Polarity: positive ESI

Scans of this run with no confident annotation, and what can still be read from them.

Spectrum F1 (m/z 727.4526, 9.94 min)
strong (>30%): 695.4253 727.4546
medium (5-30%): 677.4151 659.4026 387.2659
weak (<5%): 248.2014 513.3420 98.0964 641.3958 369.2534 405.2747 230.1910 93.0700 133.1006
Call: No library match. Formula candidates: C41H63N2O9+ (91% of fragment height). Losses from the precursor: CH4O to 695.4253.

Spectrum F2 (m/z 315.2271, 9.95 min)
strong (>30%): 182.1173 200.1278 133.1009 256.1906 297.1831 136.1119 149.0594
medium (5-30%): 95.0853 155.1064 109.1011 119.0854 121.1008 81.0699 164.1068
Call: Ion C16H31N2O4+, likely [M+NH4]+ of C16H27NO4; structure open. A better scan would help confirm this. Confidence 0.79.
Assigned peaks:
  m/z 81.0699 C6H9+
  m/z 95.0853 C7H11+
  m/z 109.1011 C8H13+
  m/z 119.0854 C9H11+
  m/z 136.1119 C9H14N+
  m/z 149.0594 C9H9O2+
  m/z 155.1064 C9H15O2+
  m/z 164.1068 C10H14NO+
  m/z 182.1173 C10H16NO2+
  m/z 200.1278 C10H18NO3+
  m/z 256.1906 C14H26NO3+ (loss of C2H5NO)

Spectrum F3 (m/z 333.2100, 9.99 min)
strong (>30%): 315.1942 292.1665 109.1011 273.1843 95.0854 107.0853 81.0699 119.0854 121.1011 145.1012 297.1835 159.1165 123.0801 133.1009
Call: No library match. Formula: undetermined. Small ions: 159.1165 C12H15+, 123.0801 C8H11O+, 119.0854 C9H11+, 109.1011 C8H13+, 107.0853 C8H11+, 95.0854 C7H11+, 81.0699 C6H9+.

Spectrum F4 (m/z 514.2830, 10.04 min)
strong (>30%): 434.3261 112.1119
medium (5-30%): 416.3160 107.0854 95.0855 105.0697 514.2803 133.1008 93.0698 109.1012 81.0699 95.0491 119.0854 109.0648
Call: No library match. Formula candidates: C26H44NO7S+ (96% of fragment height). If C26H44NO7S+: main product ions: 434.3261 C26H44NO4+, 416.3160 C26H42NO3+, 119.0854 C9H11+, 112.1119 C7H14N+, 109.1012 C8H13+, 109.0648 C7H9O+, 107.0854 C8H11+, 105.0697 C8H9+, 95.0855 C7H11+, 95.0491 C6H7O+, 93.0698 C7H9+, 81.0699 C6H9+. Losses from the precursor: SO3 to 434.3261.

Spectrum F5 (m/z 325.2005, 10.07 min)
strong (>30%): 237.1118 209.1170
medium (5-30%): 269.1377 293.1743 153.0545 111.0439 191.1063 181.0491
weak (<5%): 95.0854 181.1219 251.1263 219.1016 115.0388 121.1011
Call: Ion C18H29O5+, likely [M+H]+ of C18H28O5; structure open. Confidence 0.83.
Assigned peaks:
  m/z 111.0439 C6H7O2+
  m/z 153.0545 C8H9O3+
  m/z 181.0491 C9H9O4+
  m/z 191.1063 C12H15O2+
  m/z 209.1170 C12H17O3+
  m/z 237.1118 C13H17O4+ (loss of C5H12O)
  m/z 269.1377 C14H21O5+ (loss of C4H8)
  m/z 293.1743 C17H25O4+ (loss of CH4O)

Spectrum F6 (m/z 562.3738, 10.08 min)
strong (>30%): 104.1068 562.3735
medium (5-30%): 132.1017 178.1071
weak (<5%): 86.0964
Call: Tentatively LDGCC 22:6, CCC=CCC=CCC=CCC=CCC=CCC=CCCC(=O)OCC(O)COC(OCC[N+](C)(C)C)C(=O)[O-] or a related isomer (C32H51NO7, [M+H]+). Confidence 0.67.
Assigned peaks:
  m/z 86.0964 C5H12N+
  m/z 104.1068 C5H14NO+
  m/z 132.1017 C6H14NO2+
  m/z 178.1071 C7H16NO4+
  m/z 562.3735 C32H52NO7+ precursor
Ranked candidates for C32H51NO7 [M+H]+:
  LDGCC 22:6, CCC=CCC=CCC=CCC=CCC=CCC=CCCC(=O)OCC(O)COC(OCC[N+](C)(C)C)C(=O)[O-] 67%
  CCC=CCC=CCC=CCC=CCC=CCC=CCCC(=O)OC(CO)COC(OCC[N+](C)(C)C)C(=O)[O-] (in silico) 3%
  not listed 30%

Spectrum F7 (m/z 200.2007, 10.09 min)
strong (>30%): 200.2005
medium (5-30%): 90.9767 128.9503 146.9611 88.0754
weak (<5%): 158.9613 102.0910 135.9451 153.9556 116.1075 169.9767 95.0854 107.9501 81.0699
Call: Ion formula probably C12H26NO+.

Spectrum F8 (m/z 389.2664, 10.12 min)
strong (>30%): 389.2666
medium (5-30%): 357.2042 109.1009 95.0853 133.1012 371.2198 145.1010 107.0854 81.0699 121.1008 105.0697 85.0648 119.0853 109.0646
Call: Ion formula C22H38NaO4+; adduct and structure open. This ion alone may not settle the call. Confidence 0.98.
Assigned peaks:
  m/z 81.0699 C6H9+
  m/z 85.0648 C5H9O+
  m/z 95.0853 C7H11+
  m/z 105.0697 C8H9+
  m/z 107.0854 C8H11+
  m/z 109.0646 C7H9O+
  m/z 109.1009 C8H13+
  m/z 119.0853 C9H11+
  m/z 389.2666 C22H38NaO4+ precursor

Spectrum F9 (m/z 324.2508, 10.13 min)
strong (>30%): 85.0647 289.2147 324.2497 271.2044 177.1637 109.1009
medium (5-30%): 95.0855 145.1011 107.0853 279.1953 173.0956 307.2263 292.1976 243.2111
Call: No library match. Formula: undetermined. Losses from the precursor: H2O + NH3 to 289.2147. Small ions: 109.1009 C8H13+, 107.0853 C8H11+, 95.0855 C7H11+, 85.0647 C5H9O+.

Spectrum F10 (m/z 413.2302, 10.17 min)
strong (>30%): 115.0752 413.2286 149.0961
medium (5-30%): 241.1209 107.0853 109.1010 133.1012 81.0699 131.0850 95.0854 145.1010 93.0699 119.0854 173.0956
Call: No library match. Formula candidates: C25H33O5+ (100% of fragment height). Small ions: 149.0961 C10H13O+, 131.0850 C10H11+, 119.0854 C9H11+, 115.0752 C6H11O2+, 109.1010 C8H13+, 107.0853 C8H11+, 95.0854 C7H11+, 93.0699 C7H9+, 81.0699 C6H9+.

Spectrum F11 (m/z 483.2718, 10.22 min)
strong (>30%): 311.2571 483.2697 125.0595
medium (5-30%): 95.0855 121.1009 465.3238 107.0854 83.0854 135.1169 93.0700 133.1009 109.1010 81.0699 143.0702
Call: Ion C22H44O9P+, likely [M+H]+ of C22H43O9P; structure open. Likely class: Glycerophospholipids. Confidence 0.91.
Assigned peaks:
  m/z 81.0699 C6H9+
  m/z 83.0854 C6H11+
  m/z 93.0700 C7H9+
  m/z 95.0855 C7H11+
  m/z 107.0854 C8H11+
  m/z 109.1010 C8H13+
  m/z 125.0595 C7H9O2+
  m/z 135.1169 C10H15+
  m/z 143.0702 C7H11O3+
  m/z 311.2571 C19H35O3+
  m/z 483.2697 C22H44O9P+ precursor

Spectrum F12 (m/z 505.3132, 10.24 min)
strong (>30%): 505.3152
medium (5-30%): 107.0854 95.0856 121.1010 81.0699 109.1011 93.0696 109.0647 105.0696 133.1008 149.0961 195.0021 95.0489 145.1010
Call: Ion C27H46NaO7+, likely [M+Na]+ of C27H46O7; structure open. Confidence 0.80.
Assigned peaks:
  m/z 81.0699 C6H9+
  m/z 93.0696 C7H9+
  m/z 95.0489 C6H7O+
  m/z 95.0856 C7H11+
  m/z 105.0696 C8H9+
  m/z 107.0854 C8H11+
  m/z 109.0647 C7H9O+
  m/z 109.1011 C8H13+
  m/z 149.0961 C10H13O+
  m/z 505.3152 C27H46NaO7+ precursor

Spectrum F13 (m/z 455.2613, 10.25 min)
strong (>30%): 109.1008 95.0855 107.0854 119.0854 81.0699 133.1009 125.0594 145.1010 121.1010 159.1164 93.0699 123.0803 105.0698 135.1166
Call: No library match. Formula: undetermined. Small ions: 159.1164 C12H15+, 135.1166 C10H15+, 125.0594 C7H9O2+, 123.0803 C8H11O+, 119.0854 C9H11+, 109.1008 C8H13+, 107.0854 C8H11+, 105.0698 C8H9+, 95.0855 C7H11+, 93.0699 C7H9+, 81.0699 C6H9+.

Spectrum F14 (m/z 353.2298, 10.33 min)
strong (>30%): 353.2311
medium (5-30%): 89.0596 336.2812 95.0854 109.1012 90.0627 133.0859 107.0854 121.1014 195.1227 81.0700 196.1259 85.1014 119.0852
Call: Ion formula probably C20H33O5+. Confidence 0.70.
Assigned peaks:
  m/z 81.0700 C6H9+
  m/z 85.1014 C6H13+
  m/z 95.0854 C7H11+
  m/z 107.0854 C8H11+
  m/z 109.1012 C8H13+
  m/z 119.0852 C9H11+
  m/z 195.1227 C8H19O5+
  m/z 353.2311 C20H33O5+ precursor

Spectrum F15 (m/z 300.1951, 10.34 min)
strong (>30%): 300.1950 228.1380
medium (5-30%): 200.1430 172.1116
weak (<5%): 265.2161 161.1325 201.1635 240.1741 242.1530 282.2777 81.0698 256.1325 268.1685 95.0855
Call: Ion formula probably C19H26NO2+. Confidence 0.80.
Assigned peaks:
  m/z 161.1325 C12H17+
  m/z 172.1116 C12H14N+
  m/z 200.1430 C14H18N+
  m/z 201.1635 C15H21+ (loss of C4H5NO2)
  m/z 228.1380 C15H18NO+ (loss of C4H8O)
  m/z 300.1950 C19H26NO2+ precursor

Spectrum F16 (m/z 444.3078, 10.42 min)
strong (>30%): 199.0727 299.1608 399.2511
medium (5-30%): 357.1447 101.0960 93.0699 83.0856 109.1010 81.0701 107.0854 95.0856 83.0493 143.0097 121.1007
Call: Ion C20H47NO7P+, likely [M+NH4]+ of C20H43O7P; structure open. A better scan would help confirm this. Confidence 0.79.
Assigned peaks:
  m/z 81.0701 C6H9+
  m/z 83.0493 C5H7O+
  m/z 83.0856 C6H11+
  m/z 93.0699 C7H9+
  m/z 95.0856 C7H11+
  m/z 101.0960 C6H13O+
  m/z 107.0854 C8H11+
  m/z 109.1010 C8H13+
  m/z 143.0097 C2H8O5P+
  m/z 199.0727 C6H16O5P+
  m/z 299.1608 C12H28O6P+
  m/z 399.2511 C18H40O7P+ (loss of C2H7N)

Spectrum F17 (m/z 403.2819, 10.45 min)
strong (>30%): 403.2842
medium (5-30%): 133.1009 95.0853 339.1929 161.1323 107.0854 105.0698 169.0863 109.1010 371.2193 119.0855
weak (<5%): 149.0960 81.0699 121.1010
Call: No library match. Formula: undetermined. Small ions: 169.0863 C9H13O3+, 161.1323 C12H17+, 149.0960 C10H13O+, 119.0855 C9H11+, 109.1010 C8H13+, 107.0854 C8H11+, 105.0698 C8H9+, 95.0853 C7H11+, 81.0699 C6H9+.

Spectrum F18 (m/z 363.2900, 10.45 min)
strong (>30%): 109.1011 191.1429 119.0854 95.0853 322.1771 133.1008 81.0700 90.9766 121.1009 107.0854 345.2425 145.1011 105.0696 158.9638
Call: Ion formula probably C23H39O3+. A better scan would help confirm this. Confidence 0.70.
Assigned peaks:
  m/z 81.0700 C6H9+
  m/z 95.0853 C7H11+
  m/z 105.0696 C8H9+
  m/z 107.0854 C8H11+
  m/z 109.1011 C8H13+
  m/z 119.0854 C9H11+
  m/z 191.1429 C13H19O+

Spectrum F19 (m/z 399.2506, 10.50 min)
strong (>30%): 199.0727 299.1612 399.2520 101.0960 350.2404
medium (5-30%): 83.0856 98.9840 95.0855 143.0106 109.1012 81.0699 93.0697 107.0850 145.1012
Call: [M+H]+ of C18H39O7P, probably Tri(butoxyethyl)phosphate, CCCCOCCOP(=O)(OCCOCCCC)OCCOCCCC. Likely class: Organic phosphoric acids and derivatives. Confidence 0.78.
Assigned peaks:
  m/z 81.0699 C6H9+
  m/z 83.0856 C6H11+
  m/z 93.0697 C7H9+
  m/z 95.0855 C7H11+
  m/z 98.9840 H4O4P+
  m/z 101.0960 C6H13O+
  m/z 107.0850 C8H11+
  m/z 109.1012 C8H13+
  m/z 143.0106 C2H8O5P+
  m/z 199.0727 C6H16O5P+
  m/z 299.1612 C12H28O6P+
  m/z 399.2520 C18H40O7P+ precursor
Ranked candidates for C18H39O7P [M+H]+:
  Tri(butoxyethyl)phosphate, CCCCOCCOP(=O)(OCCOCCCC)OCCOCCCC 78%
  tris(6-hydroxyhexyl) phosphate, O=P(OCCCCCCO)(OCCCCCCO)OCCCCCCO 5%
  not listed 17%

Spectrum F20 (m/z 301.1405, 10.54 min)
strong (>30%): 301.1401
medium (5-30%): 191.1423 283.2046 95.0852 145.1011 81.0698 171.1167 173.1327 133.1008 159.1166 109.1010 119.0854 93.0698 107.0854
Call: Ion C16H22NaO4+, likely [M+Na]+ of C16H22O4; structure open. A better scan would help confirm this. Confidence 0.83.
Assigned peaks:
  m/z 81.0698 C6H9+
  m/z 93.0698 C7H9+
  m/z 95.0852 C7H11+
  m/z 107.0854 C8H11+
  m/z 109.1010 C8H13+
  m/z 119.0854 C9H11+
  m/z 159.1166 C12H15+
  m/z 171.1167 C13H15+
  m/z 173.1327 C13H17+
  m/z 191.1423 C13H19O+
  m/z 301.1401 C16H22NaO4+ precursor

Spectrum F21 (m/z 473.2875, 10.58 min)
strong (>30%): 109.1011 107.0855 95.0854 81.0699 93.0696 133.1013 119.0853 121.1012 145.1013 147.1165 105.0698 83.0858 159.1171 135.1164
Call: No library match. Formula candidates: C28H41O6+ (100% of fragment height). Small ions: 159.1171 C12H15+, 147.1165 C11H15+, 135.1164 C10H15+, 119.0853 C9H11+, 109.1011 C8H13+, 107.0855 C8H11+, 105.0698 C8H9+, 95.0854 C7H11+, 93.0696 C7H9+, 83.0858 C6H11+, 81.0699 C6H9+.

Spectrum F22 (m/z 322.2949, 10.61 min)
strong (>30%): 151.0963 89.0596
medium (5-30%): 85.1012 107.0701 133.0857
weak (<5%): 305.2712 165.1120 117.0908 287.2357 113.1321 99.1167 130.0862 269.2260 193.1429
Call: Tentatively 2-[2-(2-undecoxyethoxy)ethoxy]ethanol, CCCCCCCCCCCOCCOCCOCCO or a related isomer (C17H36O4, [M+NH4]+). Likely class: Organooxygen compounds. Confidence 0.69.
Assigned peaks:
  m/z 85.1012 C6H13+
  m/z 107.0701 C4H11O3+
  m/z 151.0963 C6H15O4+
  m/z 165.1120 C7H17O4+
Ranked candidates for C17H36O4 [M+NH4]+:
  2-[2-(2-undecoxyethoxy)ethoxy]ethanol, CCCCCCCCCCCOCCOCCOCCO 69%
  2-[2-[2-(9-methyldecoxy)ethoxy]ethoxy]ethanol, CC(C)CCCCCCCCOCCOCCOCCO 7%
  not listed 24%

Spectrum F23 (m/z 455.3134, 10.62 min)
strong (>30%): 109.1011 107.0854 81.0699 95.0853 121.1007 159.1172 119.0856 93.0697 105.0697 133.1009 157.1012 145.1009 135.1170 147.1172
Call: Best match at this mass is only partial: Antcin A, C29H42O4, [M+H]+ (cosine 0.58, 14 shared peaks). Formula candidates: C29H43O4+ (100% of fragment height). Small ions: 159.1172 C12H15+, 157.1012 C12H13+, 147.1172 C11H15+, 135.1170 C10H15+, 119.0856 C9H11+, 109.1011 C8H13+, 107.0854 C8H11+, 105.0697 C8H9+, 95.0853 C7H11+, 93.0697 C7H9+, 81.0699 C6H9+.

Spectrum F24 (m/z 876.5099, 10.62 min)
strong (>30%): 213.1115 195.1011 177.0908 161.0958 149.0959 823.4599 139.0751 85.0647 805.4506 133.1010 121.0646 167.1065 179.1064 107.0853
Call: Tentatively CC1=CC(C)CC2(C)CCC(O2)C23CCC(C)(CC(O2)C2OC(C)(CC2=O)C2OC4(CCCC(O4)C(C)C(=O)OC4CC(C5(O)OCCC(C)C5O)OC4C=C1)CCC2O)O3 or a related isomer (C47H70O14, [M+NH4]+). Confidence 0.51.
Assigned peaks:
  m/z 85.0647 C5H9O+
  m/z 107.0853 C8H11+
  m/z 121.0646 C8H9O+
  m/z 139.0751 C8H11O2+
  m/z 149.0959 C10H13O+
  m/z 161.0958 C11H13O+
  m/z 167.1065 C10H15O2+
  m/z 177.0908 C11H13O2+
  m/z 179.1064 C11H15O2+
  m/z 195.1011 C11H15O3+
  m/z 213.1115 C11H17O4+
  m/z 805.4506 C47H65O11+ (loss of H9NO3)
  m/z 823.4599 C47H67O12+ (loss of 2 H2O + NH3)

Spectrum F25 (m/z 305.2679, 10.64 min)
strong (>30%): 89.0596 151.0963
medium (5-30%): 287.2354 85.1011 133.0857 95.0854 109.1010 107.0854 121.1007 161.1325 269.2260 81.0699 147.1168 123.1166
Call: Ion C17H37O4+, likely [M+H]+ of C17H36O4; structure open. A better scan would help confirm this. Confidence 0.77.
Assigned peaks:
  m/z 81.0699 C6H9+
  m/z 85.1011 C6H13+
  m/z 95.0854 C7H11+
  m/z 107.0854 C8H11+
  m/z 109.1010 C8H13+
  m/z 123.1166 C9H15+
  m/z 147.1168 C11H15+
  m/z 151.0963 C6H15O4+
  m/z 161.1325 C12H17+
Ranked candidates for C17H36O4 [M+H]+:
  2-[2-(2-undecoxyethoxy)ethoxy]ethanol, CCCCCCCCCCCOCCOCCOCCO 44%
  2-[2-[2-(8-methyldecoxy)ethoxy]ethoxy]ethanol, CCC(C)CCCCCCCOCCOCCOCCO 3%
  not listed 53%

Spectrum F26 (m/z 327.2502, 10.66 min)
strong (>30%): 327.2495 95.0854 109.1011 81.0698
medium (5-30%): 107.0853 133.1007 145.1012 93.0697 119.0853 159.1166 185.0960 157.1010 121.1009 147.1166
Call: Tentatively 2-[2-(2-undecoxyethoxy)ethoxy]ethanol, CCCCCCCCCCCOCCOCCOCCO or a related isomer (C17H36O4, [M+Na]+). This ion alone may not settle the call. Confidence 0.55.
Assigned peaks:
  m/z 81.0698 C6H9+
  m/z 93.0697 C7H9+
  m/z 95.0854 C7H11+
  m/z 107.0853 C8H11+
  m/z 109.1011 C8H13+
  m/z 119.0853 C9H11+
  m/z 147.1166 C11H15+
  m/z 327.2495 C17H36NaO4+ precursor

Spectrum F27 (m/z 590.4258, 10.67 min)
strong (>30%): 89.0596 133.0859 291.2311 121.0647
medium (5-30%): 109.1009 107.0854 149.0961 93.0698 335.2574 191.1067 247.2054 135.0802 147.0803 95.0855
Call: Tentatively CCCCCCCCCc1ccc(OCCOCCOCCOCCOCCOCCOCCOCCO)cc1 or a related isomer (C31H56O9, [M+NH4]+). Confidence 0.51.
Assigned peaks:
  m/z 93.0698 C7H9+
  m/z 95.0855 C7H11+
  m/z 107.0854 C8H11+
  m/z 109.1009 C8H13+
  m/z 121.0647 C8H9O+
  m/z 135.0802 C9H11O+
  m/z 147.0803 C10H11O+
  m/z 149.0961 C10H13O+
  m/z 191.1067 C12H15O2+
  m/z 247.2054 C17H27O+
  m/z 291.2311 C19H31O2+
Ranked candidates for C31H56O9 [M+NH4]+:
  CCCCCCCCCc1ccc(OCCOCCOCCOCCOCCOCCOCCOCCO)cc1 24%
  CCCCCCC(C)(C)c1ccc(OCCOCCOCCOCCOCCOCCOCCOCCO)cc1 8%
  CCCCCCCCCc1ccccc1OCCOCCOCCOCCOCCOCCOCCOCCO 8%
  not listed 60%

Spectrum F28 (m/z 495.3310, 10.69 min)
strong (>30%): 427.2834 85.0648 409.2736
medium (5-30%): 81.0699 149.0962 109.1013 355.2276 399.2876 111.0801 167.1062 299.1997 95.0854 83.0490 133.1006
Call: Ion C28H47O7+, likely [M+H]+ of C28H46O7; structure open. Confidence 0.83.
Assigned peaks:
  m/z 81.0699 C6H9+
  m/z 83.0490 C5H7O+
  m/z 85.0648 C5H9O+
  m/z 95.0854 C7H11+
  m/z 109.1013 C8H13+
  m/z 111.0801 C7H11O+
  m/z 149.0962 C10H13O+
  m/z 167.1062 C10H15O2+
  m/z 399.2876 C26H39O3+ (loss of C2H8O4)
  m/z 409.2736 C27H37O3+ (loss of CH10O4)
  m/z 427.2834 C27H39O4+ (loss of CH8O3)

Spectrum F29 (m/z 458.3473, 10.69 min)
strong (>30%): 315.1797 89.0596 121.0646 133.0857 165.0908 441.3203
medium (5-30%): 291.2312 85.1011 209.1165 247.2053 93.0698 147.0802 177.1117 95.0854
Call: Tentatively CCCCCCCCCc1ccc(OCCOCCOCCOCCOCCO)cc1 or a related isomer (C25H44O6, [M+NH4]+). Likely class: Benzene and substituted derivatives. Confidence 0.51.
Assigned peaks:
  m/z 85.1011 C6H13+
  m/z 93.0698 C7H9+
  m/z 95.0854 C7H11+
  m/z 121.0646 C8H9O+
  m/z 147.0802 C10H11O+
  m/z 165.0908 C10H13O2+
  m/z 209.1165 C12H17O3+
  m/z 247.2053 C17H27O+
  m/z 315.1797 C16H27O6+
  m/z 441.3203 C25H45O6+ (loss of NH3)
Ranked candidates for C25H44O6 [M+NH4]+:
  CCCCCCC(C)(C)c1ccc(OCCOCCOCCOCCOCCO)cc1 28%
  CCCCCCCCCc1ccc(OCCOCCOCCOCCOCCO)cc1 14%
  not listed 58%
